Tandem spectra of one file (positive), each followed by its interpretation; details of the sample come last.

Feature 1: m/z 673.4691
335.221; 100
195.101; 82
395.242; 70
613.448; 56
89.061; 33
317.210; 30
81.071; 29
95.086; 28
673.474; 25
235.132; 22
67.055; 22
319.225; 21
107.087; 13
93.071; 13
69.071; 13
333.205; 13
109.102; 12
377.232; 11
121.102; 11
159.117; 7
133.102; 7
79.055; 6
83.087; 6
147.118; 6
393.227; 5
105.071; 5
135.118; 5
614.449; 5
Small ions: 159.117 C12H15+, 147.118 C11H15+, 133.102 C10H13+, 109.102 C8H13+, 107.087 C8H11+, 105.071 C8H9+, 95.086 C7H11+, 93.071 C7H9+, 89.061 C4H9O2+, 83.087 C6H11+, 81.071 C6H9+, 79.055 C6H7+, 69.071 C5H9+, 67.055 C5H7+. Often a marker: 89.061 (polyethylene glycol unit); isomers are possible. Eluted at 466 s.

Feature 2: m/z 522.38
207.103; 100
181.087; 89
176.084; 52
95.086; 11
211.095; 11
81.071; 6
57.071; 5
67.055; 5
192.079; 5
Small ions: 95.086 C7H11+, 81.071 C6H9+, 67.055 C5H7+, 57.071 C4H9+. Eluted at 469 s.

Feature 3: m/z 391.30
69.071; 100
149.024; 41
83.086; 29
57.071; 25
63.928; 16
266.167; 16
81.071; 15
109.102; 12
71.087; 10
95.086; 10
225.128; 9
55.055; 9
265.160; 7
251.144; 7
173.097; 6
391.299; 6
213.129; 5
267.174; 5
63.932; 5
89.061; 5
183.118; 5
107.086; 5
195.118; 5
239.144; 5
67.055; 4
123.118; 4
Small ions: 109.102 C8H13+, 95.086 C7H11+, 83.086 C6H11+, 81.071 C6H9+, 71.087 C5H11+, 69.071 C5H9+, 57.071 C4H9+, 55.055 C4H7+. Eluted at 470 s.

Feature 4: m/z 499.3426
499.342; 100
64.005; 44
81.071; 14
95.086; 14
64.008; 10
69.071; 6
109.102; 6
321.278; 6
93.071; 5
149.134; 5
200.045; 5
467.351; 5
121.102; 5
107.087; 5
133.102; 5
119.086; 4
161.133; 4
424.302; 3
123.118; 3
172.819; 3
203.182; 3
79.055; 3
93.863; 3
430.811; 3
Small ions: 161.133 C12H17+, 149.134 C11H17+, 133.102 C10H13+, 123.118 C9H15+, 119.086 C9H11+, 109.102 C8H13+, 107.087 C8H11+, 95.086 C7H11+, 93.071 C7H9+, 81.071 C6H9+, 79.055 C6H7+, 69.071 C5H9+. Eluted at 470 s.

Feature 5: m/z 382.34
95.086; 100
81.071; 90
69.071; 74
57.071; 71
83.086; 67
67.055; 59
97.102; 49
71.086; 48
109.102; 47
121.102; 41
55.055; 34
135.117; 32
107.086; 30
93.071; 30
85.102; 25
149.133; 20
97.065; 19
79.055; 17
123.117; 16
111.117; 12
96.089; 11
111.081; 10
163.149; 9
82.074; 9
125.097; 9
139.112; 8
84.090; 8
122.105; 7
Tentative composition C24H45O3+. What was isolated is the M+1 isotope of that ion. Confidence 0.84. Eluted at 473 s.

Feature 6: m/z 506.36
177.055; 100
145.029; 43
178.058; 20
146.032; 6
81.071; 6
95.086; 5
Small ions: 95.086 C7H11+, 81.071 C6H9+. Eluted at 474 s.

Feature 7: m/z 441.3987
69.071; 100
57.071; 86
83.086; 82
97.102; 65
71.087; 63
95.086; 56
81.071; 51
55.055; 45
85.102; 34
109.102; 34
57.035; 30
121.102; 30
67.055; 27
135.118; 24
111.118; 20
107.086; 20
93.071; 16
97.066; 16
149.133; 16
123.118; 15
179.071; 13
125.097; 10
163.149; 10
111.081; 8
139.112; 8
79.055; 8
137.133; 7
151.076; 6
Small ions: 163.149 C12H19+, 149.133 C11H17+, 137.133 C10H17+, 135.118 C10H15+, 125.097 C8H13O+, 123.118 C9H15+, 111.118 C8H15+, 111.081 C7H11O+, 109.102 C8H13+, 107.086 C8H11+, 97.102 C7H13+, 97.066 C6H9O+, 95.086 C7H11+, 93.071 C7H9+, 85.102 C6H13+, 83.086 C6H11+, 81.071 C6H9+, 79.055 C6H7+, 71.087 C5H11+, 69.071 C5H9+, 67.055 C5H7+, 57.071 C4H9+, 57.035 C3H5O+, 55.055 C4H7+. Eluted at 475 s.

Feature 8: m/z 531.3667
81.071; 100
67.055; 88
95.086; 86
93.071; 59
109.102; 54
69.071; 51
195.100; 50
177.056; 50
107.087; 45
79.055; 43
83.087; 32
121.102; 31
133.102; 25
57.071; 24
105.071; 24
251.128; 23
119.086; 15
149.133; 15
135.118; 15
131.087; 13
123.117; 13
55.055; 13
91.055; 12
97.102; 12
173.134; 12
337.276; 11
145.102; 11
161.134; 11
Small ions: 161.134 C12H17+, 149.133 C11H17+, 145.102 C11H13+, 135.118 C10H15+, 133.102 C10H13+, 131.087 C10H11+, 123.117 C9H15+, 119.086 C9H11+, 109.102 C8H13+, 107.087 C8H11+, 105.071 C8H9+, 97.102 C7H13+, 95.086 C7H11+, 93.071 C7H9+, 91.055 C7H7+, 83.087 C6H11+, 81.071 C6H9+, 79.055 C6H7+, 69.071 C5H9+, 67.055 C5H7+, 57.071 C4H9+, 55.055 C4H7+. Eluted at 476 s.

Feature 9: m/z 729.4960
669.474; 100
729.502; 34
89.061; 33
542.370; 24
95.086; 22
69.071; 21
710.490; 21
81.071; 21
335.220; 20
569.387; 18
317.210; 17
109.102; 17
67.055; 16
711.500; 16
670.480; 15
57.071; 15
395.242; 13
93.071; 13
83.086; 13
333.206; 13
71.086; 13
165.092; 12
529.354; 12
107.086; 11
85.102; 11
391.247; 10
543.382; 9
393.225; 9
Small ions: 109.102 C8H13+, 107.086 C8H11+, 95.086 C7H11+, 93.071 C7H9+, 89.061 C4H9O2+, 85.102 C6H13+, 83.086 C6H11+, 81.071 C6H9+, 71.086 C5H11+, 69.071 C5H9+, 67.055 C5H7+, 57.071 C4H9+. Often a marker: 89.061 (polyethylene glycol unit); isomers are possible. Eluted at 476 s.

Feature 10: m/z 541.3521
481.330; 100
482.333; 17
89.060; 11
Small ions: 89.060 C4H9O2+. Eluted at 476 s.

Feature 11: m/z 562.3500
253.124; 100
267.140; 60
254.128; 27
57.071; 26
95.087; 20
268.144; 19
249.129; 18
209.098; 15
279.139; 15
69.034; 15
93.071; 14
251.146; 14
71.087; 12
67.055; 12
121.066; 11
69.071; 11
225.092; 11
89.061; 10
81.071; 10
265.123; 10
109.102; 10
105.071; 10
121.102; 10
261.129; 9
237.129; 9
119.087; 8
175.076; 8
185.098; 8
Small ions: 121.066 C8H9O+, 119.087 C9H11+, 109.102 C8H13+, 105.071 C8H9+, 95.087 C7H11+, 93.071 C7H9+, 89.061 C4H9O2+, 81.071 C6H9+, 71.087 C5H11+, 69.071 C5H9+, 69.034 C4H5O+, 67.055 C5H7+, 57.071 C4H9+. Eluted at 479 s.

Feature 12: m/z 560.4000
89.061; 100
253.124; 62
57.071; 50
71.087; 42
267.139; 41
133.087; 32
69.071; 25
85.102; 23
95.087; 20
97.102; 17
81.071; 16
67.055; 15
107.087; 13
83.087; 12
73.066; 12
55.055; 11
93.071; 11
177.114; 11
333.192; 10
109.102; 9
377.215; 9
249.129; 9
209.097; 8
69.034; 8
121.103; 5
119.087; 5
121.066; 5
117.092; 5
Small ions: 133.087 C6H13O3+, 109.102 C8H13+, 107.087 C8H11+, 97.102 C7H13+, 95.087 C7H11+, 93.071 C7H9+, 89.061 C4H9O2+, 85.102 C6H13+, 83.087 C6H11+, 81.071 C6H9+, 73.066 C4H9O+, 71.087 C5H11+, 69.071 C5H9+, 69.034 C4H5O+, 67.055 C5H7+, 57.071 C4H9+, 55.055 C4H7+. Often a marker: 133.087 (polyethylene glycol unit), 89.061 (polyethylene glycol unit); isomers are possible. Eluted at 479 s.

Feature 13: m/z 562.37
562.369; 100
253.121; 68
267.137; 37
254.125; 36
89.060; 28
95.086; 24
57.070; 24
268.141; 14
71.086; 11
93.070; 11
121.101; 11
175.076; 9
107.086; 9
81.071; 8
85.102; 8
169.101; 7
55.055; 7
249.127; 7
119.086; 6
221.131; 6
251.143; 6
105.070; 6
Small ions: 169.101 C13H13+, 119.086 C9H11+, 107.086 C8H11+, 105.070 C8H9+, 95.086 C7H11+, 93.070 C7H9+, 89.060 C4H9O2+, 85.102 C6H13+, 81.071 C6H9+, 71.086 C5H11+, 57.070 C4H9+, 55.055 C4H7+. Often a marker: 89.060 (polyethylene glycol unit); isomers are possible. Eluted at 479 s.

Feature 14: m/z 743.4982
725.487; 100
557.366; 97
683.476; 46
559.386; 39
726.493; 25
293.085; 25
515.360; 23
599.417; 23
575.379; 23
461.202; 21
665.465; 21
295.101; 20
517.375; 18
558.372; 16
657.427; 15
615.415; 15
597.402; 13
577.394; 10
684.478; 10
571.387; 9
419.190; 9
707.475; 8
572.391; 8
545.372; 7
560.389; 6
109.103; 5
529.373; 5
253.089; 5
Unassigned. Eluted at 481 s.

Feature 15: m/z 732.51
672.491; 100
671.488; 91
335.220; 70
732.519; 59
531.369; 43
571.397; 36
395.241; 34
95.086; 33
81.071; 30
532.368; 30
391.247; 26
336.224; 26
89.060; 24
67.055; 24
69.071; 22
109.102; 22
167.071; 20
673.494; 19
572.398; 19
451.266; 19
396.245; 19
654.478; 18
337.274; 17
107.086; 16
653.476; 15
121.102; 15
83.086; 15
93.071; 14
Small ions: 109.102 C8H13+, 107.086 C8H11+, 95.086 C7H11+, 93.071 C7H9+, 89.060 C4H9O2+, 83.086 C6H11+, 81.071 C6H9+, 69.071 C5H9+, 67.055 C5H7+. Often a marker: 89.060 (polyethylene glycol unit); isomers are possible. Eluted at 493 s.

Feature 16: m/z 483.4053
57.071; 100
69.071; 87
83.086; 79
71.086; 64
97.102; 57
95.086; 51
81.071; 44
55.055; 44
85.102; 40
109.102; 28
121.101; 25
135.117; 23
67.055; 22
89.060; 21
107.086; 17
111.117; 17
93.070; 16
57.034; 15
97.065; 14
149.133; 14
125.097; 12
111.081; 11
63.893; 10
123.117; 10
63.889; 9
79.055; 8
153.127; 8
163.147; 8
Small ions: 149.133 C11H17+, 135.117 C10H15+, 123.117 C9H15+, 111.117 C8H15+, 109.102 C8H13+, 107.086 C8H11+, 97.102 C7H13+, 95.086 C7H11+, 93.070 C7H9+, 89.060 C4H9O2+, 85.102 C6H13+, 83.086 C6H11+, 81.071 C6H9+, 79.055 C6H7+, 71.086 C5H11+, 69.071 C5H9+, 67.055 C5H7+, 57.071 C4H9+, 57.034 C3H5O+, 55.055 C4H7+. Often a marker: 89.060 (polyethylene glycol unit); isomers are possible. Eluted at 495 s.

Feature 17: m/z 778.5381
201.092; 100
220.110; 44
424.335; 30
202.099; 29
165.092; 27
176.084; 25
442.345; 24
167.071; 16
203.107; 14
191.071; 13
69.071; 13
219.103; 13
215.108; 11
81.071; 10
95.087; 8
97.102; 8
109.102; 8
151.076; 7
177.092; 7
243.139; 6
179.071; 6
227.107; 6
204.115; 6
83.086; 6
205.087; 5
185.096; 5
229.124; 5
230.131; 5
Small ions: 109.102 C8H13+, 97.102 C7H13+, 95.087 C7H11+, 83.086 C6H11+, 81.071 C6H9+, 69.071 C5H9+. Eluted at 504 s.

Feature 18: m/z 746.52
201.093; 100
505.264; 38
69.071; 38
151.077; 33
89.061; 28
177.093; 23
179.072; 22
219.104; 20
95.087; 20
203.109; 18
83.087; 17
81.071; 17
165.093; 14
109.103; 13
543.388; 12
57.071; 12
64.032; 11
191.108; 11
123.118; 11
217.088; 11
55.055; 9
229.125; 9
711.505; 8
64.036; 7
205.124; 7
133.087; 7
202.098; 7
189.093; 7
Small ions: 165.093 C10H13O2+, 151.077 C9H11O2+, 89.061 C4H9O2+, 55.055 C4H7+. Often a marker: 89.061 (polyethylene glycol unit); isomers are possible. Eluted at 506 s.

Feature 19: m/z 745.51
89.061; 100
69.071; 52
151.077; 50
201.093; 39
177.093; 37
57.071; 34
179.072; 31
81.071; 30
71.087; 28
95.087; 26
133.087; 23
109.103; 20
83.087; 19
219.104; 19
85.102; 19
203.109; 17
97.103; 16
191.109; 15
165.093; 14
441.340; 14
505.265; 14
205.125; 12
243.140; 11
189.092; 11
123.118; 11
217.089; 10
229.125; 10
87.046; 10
Small ions: 123.118 C9H15+. Eluted at 506 s.

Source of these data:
Species: Euphorbiaceae
Acquired on: Q-Exactive Plus
Preparation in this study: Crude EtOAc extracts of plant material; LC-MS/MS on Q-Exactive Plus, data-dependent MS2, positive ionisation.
Material: plant crude extract
Setting: New Caledonia
Method: Q-Exactive Plus, ddMS2, positive mode
Extract: ethyl acetate
Data set: New Caledonian Euphorbiaceae part2
